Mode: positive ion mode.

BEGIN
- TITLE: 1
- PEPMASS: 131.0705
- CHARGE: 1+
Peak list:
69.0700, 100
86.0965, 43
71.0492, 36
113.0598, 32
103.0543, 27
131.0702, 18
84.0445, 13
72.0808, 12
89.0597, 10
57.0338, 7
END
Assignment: Mass differences fit H2O to 113.0598, C2H2O to 89.0597, C2H4O2 to 71.0492. Small ions: 113.0598 C6H9O2+, 89.0597 C4H9O2+, 84.0445 C4H6NO+, 71.0492 C4H7O+, 69.0700 C5H9+, 57.0338 C3H5O+. Formula: undetermined. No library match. RT = 0.5 min

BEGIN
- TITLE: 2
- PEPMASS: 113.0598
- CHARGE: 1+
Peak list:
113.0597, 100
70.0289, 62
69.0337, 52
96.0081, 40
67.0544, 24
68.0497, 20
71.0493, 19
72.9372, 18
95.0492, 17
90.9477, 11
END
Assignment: Ion formula C6H9O2+; adduct and structure open. RT = 0.6 min

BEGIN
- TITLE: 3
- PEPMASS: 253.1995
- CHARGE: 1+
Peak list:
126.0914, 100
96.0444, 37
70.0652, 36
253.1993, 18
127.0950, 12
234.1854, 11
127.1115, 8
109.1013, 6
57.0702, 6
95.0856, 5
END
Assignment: Small ions: 109.1013 C8H13+, 70.0652 C4H8N+, 57.0702 C4H9+. Formula: undetermined. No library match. RT = 0.5 min

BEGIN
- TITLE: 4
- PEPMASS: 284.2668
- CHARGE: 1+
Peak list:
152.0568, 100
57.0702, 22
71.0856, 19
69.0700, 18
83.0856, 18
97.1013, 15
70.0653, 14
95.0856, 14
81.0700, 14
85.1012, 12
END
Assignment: Small ions: 83.0856 C6H11+, 81.0700 C6H9+, 71.0856 C5H11+, 70.0653 C4H8N+, 69.0700 C5H9+, 57.0702 C4H9+. Formula: undetermined. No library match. RT = 0.4 min

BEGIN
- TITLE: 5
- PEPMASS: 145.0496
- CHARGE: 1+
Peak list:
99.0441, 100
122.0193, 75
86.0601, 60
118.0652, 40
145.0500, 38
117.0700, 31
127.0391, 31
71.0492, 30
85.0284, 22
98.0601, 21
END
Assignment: Mass differences fit H2O to 127.0391, CH2O2 to 99.0441, C2H4O2 to 85.0284, C2H2O3 to 71.0492. Small ions: 127.0391 C6H7O3+, 99.0441 C5H7O2+, 85.0284 C4H5O2+, 71.0492 C4H7O+. Formula: undetermined. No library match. RT = 0.4 min

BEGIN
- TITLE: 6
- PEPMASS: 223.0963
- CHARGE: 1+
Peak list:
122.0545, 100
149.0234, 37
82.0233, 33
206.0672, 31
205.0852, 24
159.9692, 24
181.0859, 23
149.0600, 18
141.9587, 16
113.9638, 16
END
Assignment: C12H15O4+; most likely C12H14O4 as [M+H]+. No structure assigned. RT = 0.5 min

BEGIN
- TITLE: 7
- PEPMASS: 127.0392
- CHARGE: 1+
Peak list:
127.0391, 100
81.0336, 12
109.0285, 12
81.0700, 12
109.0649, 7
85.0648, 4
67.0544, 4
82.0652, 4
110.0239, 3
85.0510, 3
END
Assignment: Mass differences fit H2O to 109.0285, CH2O2 to 81.0336. Small ions: 109.0285 C6H5O2+, 81.0336 C5H5O+, 67.0544 C5H7+. Formula: undetermined. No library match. RT = 0.6 min

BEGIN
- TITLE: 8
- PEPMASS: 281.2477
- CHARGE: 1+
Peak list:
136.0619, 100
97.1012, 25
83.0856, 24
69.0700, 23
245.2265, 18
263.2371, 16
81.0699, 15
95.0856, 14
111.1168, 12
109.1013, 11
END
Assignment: Ion formula C18H33O2+; adduct and structure open. (p = 1.00). RT = 0.4 min.
Annotated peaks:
  69.0700 = C5H9+
  81.0699 = C6H9+
  83.0856 = C6H11+ (loss of C12H22O2)
  95.0856 = C7H11+ (loss of C11H22O2)
  97.1012 = C7H13+ (loss of C11H20O2)
  109.1013 = C8H13+ (loss of C10H20O2)
  111.1168 = C8H15+ (loss of C10H18O2)
  245.2265 = C18H29+ (loss of 2 H2O)
  263.2371 = C18H31O+ (loss of H2O)

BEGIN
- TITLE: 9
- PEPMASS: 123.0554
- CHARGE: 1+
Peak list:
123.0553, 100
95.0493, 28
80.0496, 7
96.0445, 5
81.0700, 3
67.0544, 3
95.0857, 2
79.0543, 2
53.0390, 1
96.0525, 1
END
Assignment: Ion formula C6H7N2O+; adduct and structure open. RT = 0.4 min

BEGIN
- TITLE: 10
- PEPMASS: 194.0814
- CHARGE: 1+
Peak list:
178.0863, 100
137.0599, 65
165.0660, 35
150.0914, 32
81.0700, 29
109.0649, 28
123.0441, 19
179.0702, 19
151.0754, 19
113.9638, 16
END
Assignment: Ion formula C10H12NO3+; adduct and structure open. This scan alone may not settle the call. (p = 0.97). RT = 0.5 min.
Annotated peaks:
  81.0700 = C6H9+ (loss of C4H3NO3)
  109.0649 = C7H9O+ (loss of C3H3NO2)
  123.0441 = C7H7O2+ (loss of C3H5NO)
  137.0599 = C8H9O2+ (loss of C2H3NO)
  150.0914 = C9H12NO+ (loss of CO2)
  151.0754 = C9H11O2+ (loss of HNCO)

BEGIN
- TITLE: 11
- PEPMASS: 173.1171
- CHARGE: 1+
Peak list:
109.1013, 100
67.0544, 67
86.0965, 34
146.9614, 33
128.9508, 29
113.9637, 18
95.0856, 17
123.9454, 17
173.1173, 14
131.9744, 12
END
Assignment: Mass differences fit CH2O2 + H2O to 109.1013. Small ions: 109.1013 C8H13+, 95.0856 C7H11+, 67.0544 C5H7+. Formula: undetermined. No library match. RT = 0.4 min

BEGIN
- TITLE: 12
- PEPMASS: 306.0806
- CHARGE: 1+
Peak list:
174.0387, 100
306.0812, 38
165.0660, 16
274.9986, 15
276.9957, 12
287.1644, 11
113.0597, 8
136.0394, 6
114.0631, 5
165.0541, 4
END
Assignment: [M+Na]+ of C10H13N5O5; probably Guanosine, Nc1nc2c(ncn2C2OC(CO)C(O)C2O)c(=O)[nH]1 or a near isomer. Likely class: Purine nucleosides. (p = 0.72). RT = 0.4 min.
Annotated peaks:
  113.0597 = C6H9O2+ (loss of C4H4N5NaO3)
  136.0394 = C7H6NO2+ (loss of C3H7N4NaO3)
  165.0660 = C8H9N2O2+ (loss of C2H4N3NaO3)
  174.0387 = C5H5N5NaO+ (loss of C5H8O4)
  306.0812 = C10H13N5NaO5+ precursor
Ranked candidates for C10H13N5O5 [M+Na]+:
  Guanosine, Nc1nc2c(ncn2C2OC(CO)C(O)C2O)c(=O)[nH]1: 0.36
  none of these: 0.64

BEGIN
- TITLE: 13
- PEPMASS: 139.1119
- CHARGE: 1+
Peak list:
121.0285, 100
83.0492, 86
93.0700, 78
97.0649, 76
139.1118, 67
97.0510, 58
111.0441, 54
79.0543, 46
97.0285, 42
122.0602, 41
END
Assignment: Mass differences fit C3H6 to 97.0649, C2H6O to 93.0700, C4H8 to 83.0492. Small ions: 97.0649 C6H9O+, 93.0700 C7H9+, 83.0492 C5H7O+, 79.0543 C6H7+. Formula: undetermined. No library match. RT = 0.5 min

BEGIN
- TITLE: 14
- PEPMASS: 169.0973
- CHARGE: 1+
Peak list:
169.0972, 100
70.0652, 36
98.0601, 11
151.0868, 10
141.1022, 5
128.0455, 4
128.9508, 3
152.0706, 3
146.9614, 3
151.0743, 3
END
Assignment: Tentatively Cyclo(-Ala-Pro), CC1N=C(O)C2CCCN2C1=O (C8H12N2O2, [M+H]+). Likely class: Carboxylic acids and derivatives. (p = 0.67). RT = 0.5 min.
Annotated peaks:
  70.0652 = C4H8N+ (loss of C4H5NO2)
  98.0601 = C5H8NO+ (loss of C3H5NO)
  141.1022 = C7H13N2O+ (loss of CO)
  151.0868 = C8H11N2O+ (loss of H2O)
  152.0706 = C8H10NO2+ (loss of NH3)
  169.0972 = C8H13N2O2+ precursor
Ranked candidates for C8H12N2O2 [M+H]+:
  Cyclo(-Ala-Pro), CC1N=C(O)C2CCCN2C1=O: 0.67
  none of these: 0.33

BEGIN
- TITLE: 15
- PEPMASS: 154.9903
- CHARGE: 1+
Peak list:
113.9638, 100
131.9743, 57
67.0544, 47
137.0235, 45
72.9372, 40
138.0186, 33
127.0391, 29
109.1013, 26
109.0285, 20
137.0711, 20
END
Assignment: Probably not a sample metabolite as such: iron adduct ion, FeC4H7N2O+. (p = 0.93). RT = 0.5 min

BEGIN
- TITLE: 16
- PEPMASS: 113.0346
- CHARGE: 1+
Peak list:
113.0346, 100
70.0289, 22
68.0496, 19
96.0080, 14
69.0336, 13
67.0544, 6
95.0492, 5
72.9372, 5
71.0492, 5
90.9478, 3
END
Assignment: [M+H]+ of C4H4N2O2, probably Uracil, O=c1cc[nH]c(=O)[nH]1. RT = 0.5 min

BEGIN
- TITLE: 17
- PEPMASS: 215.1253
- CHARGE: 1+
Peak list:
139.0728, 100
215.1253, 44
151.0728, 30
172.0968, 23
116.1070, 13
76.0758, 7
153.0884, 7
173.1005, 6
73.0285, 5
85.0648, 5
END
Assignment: Tentatively 2-N,4-N-bis(methoxymethyl)-1,3,5-triazine-2,4,6-triamine, COCNc1nc(N)nc(NCOC)n1 (C7H14N6O2, [M+H]+). Likely class: Triazines. (p = 0.66). RT = 0.4 min.
Annotated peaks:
  73.0285 = C3H5O2+ (loss of C4H10N6)
  76.0758 = C3H10NO+ (loss of C4H5N5O)
  215.1253 = C7H15N6O2+ precursor
Ranked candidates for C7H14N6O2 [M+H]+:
  2-N,4-N-bis(methoxymethyl)-1,3,5-triazine-2,4,6-triamine, COCNc1nc(N)nc(NCOC)n1: 0.66
  2-N,2-N-bis(methoxymethyl)-1,3,5-triazine-2,4,6-triamine, COCN(COC)c1nc(N)nc(N)n1: 0.10
  none of these: 0.24

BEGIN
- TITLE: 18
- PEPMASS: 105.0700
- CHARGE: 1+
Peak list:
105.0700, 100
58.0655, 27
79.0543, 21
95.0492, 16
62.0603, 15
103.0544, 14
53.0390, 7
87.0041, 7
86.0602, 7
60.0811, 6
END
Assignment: Ion formula C8H9+; adduct and structure open. This scan alone may not settle the call. RT = 0.4 min

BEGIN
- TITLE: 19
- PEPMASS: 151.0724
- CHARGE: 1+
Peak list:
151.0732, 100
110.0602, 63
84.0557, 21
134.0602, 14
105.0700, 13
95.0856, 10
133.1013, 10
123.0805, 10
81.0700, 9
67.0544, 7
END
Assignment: Small ions: 110.0602 C6H8NO+, 95.0856 C7H11+, 84.0557 C3H6N3+, 81.0700 C6H9+, 67.0544 C5H7+. Formula: undetermined. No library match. RT = 0.5 min

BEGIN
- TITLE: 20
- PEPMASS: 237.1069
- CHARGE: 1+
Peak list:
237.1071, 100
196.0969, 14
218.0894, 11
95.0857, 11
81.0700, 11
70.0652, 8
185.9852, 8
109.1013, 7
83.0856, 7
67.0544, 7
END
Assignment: Small ions: 109.1013 C8H13+, 95.0857 C7H11+, 83.0856 C6H11+, 81.0700 C6H9+, 70.0652 C4H8N+, 67.0544 C5H7+. Formula: undetermined. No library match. RT = 0.5 min

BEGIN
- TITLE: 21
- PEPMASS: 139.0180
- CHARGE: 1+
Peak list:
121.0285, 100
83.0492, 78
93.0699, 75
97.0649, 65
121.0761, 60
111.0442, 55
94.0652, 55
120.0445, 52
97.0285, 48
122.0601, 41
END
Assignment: Formula: undetermined. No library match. RT = 0.6 min

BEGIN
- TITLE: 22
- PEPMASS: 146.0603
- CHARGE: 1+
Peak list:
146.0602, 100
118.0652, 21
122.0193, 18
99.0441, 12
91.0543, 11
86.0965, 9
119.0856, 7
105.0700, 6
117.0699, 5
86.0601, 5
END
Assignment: Best ion formula, uncertain: C9H8NO+. RT = 0.6 min

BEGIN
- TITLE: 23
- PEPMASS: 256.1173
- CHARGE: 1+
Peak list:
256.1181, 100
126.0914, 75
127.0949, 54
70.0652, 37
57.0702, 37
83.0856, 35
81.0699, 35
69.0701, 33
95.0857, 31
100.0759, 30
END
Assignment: Best ion formula, uncertain: C12H18NO5+. This scan alone may not settle the call. (p = 0.80). RT = 0.6 min.
Annotated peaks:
  57.0702 = C4H9+ (loss of C8H9NO5)
  69.0701 = C5H9+ (loss of C7H9NO5)
  70.0652 = C4H8N+ (loss of C8H10O5)
  81.0699 = C6H9+ (loss of C6H9NO5)
  83.0856 = C6H11+ (loss of C6H7NO5)
  95.0857 = C7H11+ (loss of C5H7NO5)
  100.0759 = C5H10NO+ (loss of C7H8O4)
  126.0914 = C7H12NO+ (loss of C5H6O4)
  256.1181 = C12H18NO5+ precursor

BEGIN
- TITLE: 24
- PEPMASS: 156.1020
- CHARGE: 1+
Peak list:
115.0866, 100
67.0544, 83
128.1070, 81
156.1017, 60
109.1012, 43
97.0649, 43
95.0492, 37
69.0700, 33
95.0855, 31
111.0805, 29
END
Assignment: Ion formula C8H14NO2+; adduct and structure open. (p = 1.00). RT = 0.4 min.
Annotated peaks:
  67.0544 = C5H7+ (loss of C3H7NO2)
  69.0700 = C5H9+ (loss of C3H5NO2)
  95.0492 = C6H7O+ (loss of C2H7NO)
  95.0855 = C7H11+ (loss of CH3NO2)
  97.0649 = C6H9O+ (loss of C2H5NO)
  111.0805 = C7H11O+ (loss of CH3NO)
  128.1070 = C7H14NO+ (loss of CO)
  156.1017 = C8H14NO2+ precursor
Ranked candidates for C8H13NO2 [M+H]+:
  Bemegride, CCC1(C)CC(=O)NC(=O)C1: 0.23
  none of these: 0.77

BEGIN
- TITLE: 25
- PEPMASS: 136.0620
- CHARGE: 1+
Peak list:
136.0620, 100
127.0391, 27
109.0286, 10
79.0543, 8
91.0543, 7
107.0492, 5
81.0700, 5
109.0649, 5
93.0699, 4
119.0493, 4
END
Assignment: Best ion formula, uncertain: C5H6N5+. RT = 0.4 min

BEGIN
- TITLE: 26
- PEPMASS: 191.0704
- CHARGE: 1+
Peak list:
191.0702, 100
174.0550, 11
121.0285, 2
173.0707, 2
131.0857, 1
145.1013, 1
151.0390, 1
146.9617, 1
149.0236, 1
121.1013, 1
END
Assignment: Best ion formula, uncertain: C11H11O3+. May be an in-source fragment. RT = 0.5 min

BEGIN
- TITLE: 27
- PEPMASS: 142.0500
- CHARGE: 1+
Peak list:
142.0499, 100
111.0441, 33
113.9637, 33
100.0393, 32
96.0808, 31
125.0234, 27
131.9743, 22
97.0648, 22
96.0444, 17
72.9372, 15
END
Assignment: Ion formula C6H8NO3+; adduct and structure open. This scan alone may not settle the call. RT = 0.5 min

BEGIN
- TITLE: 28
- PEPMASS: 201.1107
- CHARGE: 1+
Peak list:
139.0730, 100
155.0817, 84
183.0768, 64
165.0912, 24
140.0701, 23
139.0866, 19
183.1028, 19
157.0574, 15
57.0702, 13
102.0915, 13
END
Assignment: Small ions: 155.0817 C7H11N2O2+, 139.0866 C7H11N2O+, 57.0702 C4H9+. Formula: undetermined. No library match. RT = 0.5 min

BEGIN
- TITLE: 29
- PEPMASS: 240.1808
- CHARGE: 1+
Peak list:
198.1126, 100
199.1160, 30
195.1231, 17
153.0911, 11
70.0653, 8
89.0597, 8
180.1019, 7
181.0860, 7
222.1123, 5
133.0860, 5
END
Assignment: Best ion formula, uncertain: C10H26NO5+. This scan alone may not settle the call. Some main peaks are unassigned, so the spectrum may be mixed. RT = 0.5 min

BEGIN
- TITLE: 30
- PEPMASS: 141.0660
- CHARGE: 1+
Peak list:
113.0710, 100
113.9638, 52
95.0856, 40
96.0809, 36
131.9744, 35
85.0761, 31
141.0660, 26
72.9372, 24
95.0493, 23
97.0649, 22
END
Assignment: C6H9N2O2+; most likely C6H8N2O2 as [M+H]+. No structure assigned. RT = 0.4 min

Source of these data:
Source: Alternaria
MS platform: Q Exactive
Sample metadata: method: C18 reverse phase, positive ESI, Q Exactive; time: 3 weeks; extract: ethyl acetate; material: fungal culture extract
Data set: Chemical and Genetic Fungal Diversity
